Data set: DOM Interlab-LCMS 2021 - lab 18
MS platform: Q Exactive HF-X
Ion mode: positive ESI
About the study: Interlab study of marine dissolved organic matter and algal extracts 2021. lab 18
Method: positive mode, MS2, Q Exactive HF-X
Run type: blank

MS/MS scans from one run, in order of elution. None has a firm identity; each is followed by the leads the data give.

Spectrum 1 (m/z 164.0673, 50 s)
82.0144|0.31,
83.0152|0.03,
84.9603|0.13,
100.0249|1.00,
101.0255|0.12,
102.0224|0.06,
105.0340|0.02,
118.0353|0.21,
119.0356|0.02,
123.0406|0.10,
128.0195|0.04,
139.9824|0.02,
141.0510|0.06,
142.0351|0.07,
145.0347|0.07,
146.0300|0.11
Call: Probably not a sample metabolite as such: magnesium adduct ion, MgC6H10N3O+. Confidence 0.87.

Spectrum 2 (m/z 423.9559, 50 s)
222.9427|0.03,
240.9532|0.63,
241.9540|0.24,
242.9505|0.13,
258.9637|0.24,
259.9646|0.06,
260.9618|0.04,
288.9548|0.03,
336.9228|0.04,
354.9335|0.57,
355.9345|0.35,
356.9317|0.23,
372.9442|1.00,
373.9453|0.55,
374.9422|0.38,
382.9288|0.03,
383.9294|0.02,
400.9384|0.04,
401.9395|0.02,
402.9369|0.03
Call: Reads as inorganic or metal-containing ion. Confidence 0.80.

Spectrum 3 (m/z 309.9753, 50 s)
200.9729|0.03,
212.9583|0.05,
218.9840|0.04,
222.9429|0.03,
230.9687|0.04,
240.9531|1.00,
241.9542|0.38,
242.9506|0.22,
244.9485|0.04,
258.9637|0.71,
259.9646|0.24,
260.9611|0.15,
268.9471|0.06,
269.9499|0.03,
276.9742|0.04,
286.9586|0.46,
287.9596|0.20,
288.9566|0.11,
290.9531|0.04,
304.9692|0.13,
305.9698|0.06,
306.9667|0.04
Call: Reads as inorganic or metal-containing ion. Confidence 0.80.

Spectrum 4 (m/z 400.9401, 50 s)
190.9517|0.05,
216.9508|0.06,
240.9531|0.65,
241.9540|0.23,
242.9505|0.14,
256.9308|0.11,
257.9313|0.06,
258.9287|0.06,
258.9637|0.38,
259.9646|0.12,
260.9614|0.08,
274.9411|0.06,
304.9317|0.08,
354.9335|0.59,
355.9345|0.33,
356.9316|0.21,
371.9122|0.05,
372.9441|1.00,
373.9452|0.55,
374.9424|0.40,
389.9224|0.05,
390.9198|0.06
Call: Reads as inorganic or metal-containing ion. Confidence 0.80.

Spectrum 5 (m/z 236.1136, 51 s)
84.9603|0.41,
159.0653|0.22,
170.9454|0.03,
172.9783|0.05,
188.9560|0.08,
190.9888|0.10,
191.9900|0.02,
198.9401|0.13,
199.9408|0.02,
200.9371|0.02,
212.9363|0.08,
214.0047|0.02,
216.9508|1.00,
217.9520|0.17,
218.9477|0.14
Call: The ion is C9H18NO6+. A better scan would help confirm this. Some main peaks are unassigned, so the spectrum may be mixed.

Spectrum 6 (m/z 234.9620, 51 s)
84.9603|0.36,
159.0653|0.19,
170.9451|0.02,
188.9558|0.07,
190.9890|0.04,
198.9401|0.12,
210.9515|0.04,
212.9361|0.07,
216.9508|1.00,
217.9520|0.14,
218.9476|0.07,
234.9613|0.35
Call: Reads as inorganic or metal-containing ion. Confidence 0.80.

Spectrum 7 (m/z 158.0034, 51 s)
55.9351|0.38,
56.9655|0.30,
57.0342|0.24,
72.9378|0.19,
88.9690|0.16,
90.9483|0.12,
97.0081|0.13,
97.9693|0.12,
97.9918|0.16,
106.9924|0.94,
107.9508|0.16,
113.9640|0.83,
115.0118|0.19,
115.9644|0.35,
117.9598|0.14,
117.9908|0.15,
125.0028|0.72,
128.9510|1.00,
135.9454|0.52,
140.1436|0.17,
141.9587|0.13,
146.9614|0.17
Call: Reads as inorganic or metal-containing ion. Confidence 0.80.

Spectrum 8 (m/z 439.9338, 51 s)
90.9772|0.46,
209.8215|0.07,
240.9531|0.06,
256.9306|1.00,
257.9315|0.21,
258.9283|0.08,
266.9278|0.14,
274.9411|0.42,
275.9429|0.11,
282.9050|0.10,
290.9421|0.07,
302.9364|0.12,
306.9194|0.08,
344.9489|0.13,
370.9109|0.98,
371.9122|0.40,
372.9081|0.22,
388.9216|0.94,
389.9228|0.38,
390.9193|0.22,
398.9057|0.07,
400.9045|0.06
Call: Reads as inorganic or metal-containing ion. Confidence 0.80.

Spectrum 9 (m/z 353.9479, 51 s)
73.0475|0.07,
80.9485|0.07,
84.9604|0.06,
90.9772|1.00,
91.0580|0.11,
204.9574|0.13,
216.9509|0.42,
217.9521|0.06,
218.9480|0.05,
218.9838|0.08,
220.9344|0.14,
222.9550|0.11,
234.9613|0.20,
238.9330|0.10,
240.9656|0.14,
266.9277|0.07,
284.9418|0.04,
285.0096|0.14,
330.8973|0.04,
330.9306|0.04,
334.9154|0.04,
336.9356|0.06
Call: Reads as inorganic or metal-containing ion. Confidence 0.65.

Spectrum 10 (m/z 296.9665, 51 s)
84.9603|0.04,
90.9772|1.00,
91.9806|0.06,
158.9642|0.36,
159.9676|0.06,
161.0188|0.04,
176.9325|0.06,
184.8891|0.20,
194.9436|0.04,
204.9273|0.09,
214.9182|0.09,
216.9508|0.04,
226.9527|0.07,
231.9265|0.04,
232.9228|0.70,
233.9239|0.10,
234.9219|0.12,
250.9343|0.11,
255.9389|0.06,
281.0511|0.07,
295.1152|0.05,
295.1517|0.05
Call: Reads as inorganic or metal-containing ion. Confidence 0.80.

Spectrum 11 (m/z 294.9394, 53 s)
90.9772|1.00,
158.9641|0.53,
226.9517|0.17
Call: Reads as inorganic or metal-containing ion. Confidence 0.80.

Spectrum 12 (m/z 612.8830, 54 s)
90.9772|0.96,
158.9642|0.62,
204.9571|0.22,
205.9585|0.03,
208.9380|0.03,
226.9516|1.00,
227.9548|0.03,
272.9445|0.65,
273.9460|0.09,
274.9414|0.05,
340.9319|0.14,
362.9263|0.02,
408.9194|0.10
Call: Reads as inorganic or metal-containing ion. Confidence 0.80.

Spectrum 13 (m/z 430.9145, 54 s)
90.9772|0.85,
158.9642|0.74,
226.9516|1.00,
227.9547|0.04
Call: Reads as inorganic or metal-containing ion. Confidence 0.80.

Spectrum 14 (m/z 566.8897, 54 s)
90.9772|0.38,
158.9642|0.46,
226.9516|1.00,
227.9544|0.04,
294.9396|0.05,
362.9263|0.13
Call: Reads as inorganic or metal-containing ion. Confidence 0.80.

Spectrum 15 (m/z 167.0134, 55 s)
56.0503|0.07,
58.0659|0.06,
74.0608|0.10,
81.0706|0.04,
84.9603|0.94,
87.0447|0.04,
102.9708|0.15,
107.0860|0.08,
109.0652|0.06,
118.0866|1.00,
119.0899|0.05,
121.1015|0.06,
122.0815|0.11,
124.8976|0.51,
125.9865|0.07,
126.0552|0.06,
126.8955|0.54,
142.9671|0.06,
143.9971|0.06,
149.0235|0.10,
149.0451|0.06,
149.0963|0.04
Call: Reads as inorganic or metal-containing ion. A better scan would help confirm this. Confidence 0.78.

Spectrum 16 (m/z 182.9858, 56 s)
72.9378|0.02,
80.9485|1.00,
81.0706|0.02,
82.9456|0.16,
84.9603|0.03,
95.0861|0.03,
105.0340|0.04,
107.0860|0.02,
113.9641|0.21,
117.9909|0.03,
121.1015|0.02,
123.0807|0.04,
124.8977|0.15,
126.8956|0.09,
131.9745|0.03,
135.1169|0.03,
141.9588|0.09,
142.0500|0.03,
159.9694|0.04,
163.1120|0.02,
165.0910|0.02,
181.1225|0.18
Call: Reads as inorganic or metal-containing ion. Confidence 0.80.

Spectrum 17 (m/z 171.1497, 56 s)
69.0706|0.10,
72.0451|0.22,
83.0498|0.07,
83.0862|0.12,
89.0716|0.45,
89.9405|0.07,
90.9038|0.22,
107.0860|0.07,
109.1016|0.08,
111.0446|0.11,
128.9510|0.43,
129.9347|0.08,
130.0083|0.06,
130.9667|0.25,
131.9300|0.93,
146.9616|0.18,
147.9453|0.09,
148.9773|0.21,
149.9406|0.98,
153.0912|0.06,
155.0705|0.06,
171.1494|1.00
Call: Tentative composition C9H19N2O+. This spectrum alone may not be enough to confirm it. Some main peaks are unassigned, so the spectrum may be mixed.

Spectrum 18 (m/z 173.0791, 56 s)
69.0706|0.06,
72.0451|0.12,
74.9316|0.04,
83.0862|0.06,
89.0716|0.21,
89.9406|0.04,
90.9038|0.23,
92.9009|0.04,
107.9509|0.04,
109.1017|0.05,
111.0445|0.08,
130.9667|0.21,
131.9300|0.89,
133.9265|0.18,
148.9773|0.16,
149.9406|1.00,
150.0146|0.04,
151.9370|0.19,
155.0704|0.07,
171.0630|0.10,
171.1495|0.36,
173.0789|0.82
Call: Reads as inorganic or metal-containing ion. A better scan would help confirm this. Confidence 0.78.

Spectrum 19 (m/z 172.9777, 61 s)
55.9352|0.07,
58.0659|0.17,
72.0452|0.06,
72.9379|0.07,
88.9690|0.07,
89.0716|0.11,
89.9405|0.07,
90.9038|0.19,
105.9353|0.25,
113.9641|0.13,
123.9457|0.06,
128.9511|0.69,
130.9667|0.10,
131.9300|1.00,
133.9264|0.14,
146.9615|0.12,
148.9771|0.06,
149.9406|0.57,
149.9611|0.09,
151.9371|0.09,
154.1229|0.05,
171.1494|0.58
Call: Reads as inorganic or metal-containing ion. Confidence 0.80.

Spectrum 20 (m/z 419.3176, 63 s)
57.0707|0.41 <C4H9+>,
71.0863|1.00 <C5H11+>,
72.0896|0.05,
80.9485|0.10,
82.9456|0.02,
85.1018|0.57 <C6H13+>,
86.1053|0.04,
90.9772|0.07,
127.1485|0.04 <C9H19+>,
149.0235|0.93 <C8H5O3+>,
150.0268|0.07,
164.9210|0.04,
167.0340|0.03,
210.0011|0.02,
226.9517|0.02,
248.9011|0.04,
293.1750|0.03
Call: C26H43O4+; most likely C26H42O4 as [M+H]+. No structure assigned. Likely class: Benzene and substituted derivatives. Confidence 0.97.
Possible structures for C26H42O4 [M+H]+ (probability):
Diisononyl phthalate, CC(C)CCCCCCOC(=O)c1ccccc1C(=O)OCCCCCCC(C)C 0.30
Bis(3,5,5-trimethylhexyl) phthalate, CC(CCOC(=O)c1ccccc1C(=O)OCCC(C)CC(C)(C)C)CC(C)(C)C 0.05
bis(2,4-dimethylheptyl) benzene-1,2-dicarboxylate, CCCC(C)CC(C)COC(=O)c1ccccc1C(=O)OCC(C)CC(C)CCC 0.03
none of these 0.62

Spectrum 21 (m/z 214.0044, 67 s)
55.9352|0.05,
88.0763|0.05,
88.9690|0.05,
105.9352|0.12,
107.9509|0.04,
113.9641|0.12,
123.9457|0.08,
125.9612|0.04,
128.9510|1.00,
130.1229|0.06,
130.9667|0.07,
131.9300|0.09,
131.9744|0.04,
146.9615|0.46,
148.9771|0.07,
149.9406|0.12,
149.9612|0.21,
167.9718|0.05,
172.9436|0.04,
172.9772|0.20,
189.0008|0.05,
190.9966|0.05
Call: Reads as inorganic or metal-containing ion. Confidence 0.80.

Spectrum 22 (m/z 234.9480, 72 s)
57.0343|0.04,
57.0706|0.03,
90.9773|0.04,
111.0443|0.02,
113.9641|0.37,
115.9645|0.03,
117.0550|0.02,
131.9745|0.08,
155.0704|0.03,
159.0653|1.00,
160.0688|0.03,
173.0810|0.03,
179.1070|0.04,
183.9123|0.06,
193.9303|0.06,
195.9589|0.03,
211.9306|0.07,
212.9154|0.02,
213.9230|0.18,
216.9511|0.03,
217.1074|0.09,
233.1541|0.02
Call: Probably not a sample metabolite as such: iron adduct ion, FeC9H6NOCl+. Confidence 0.76.
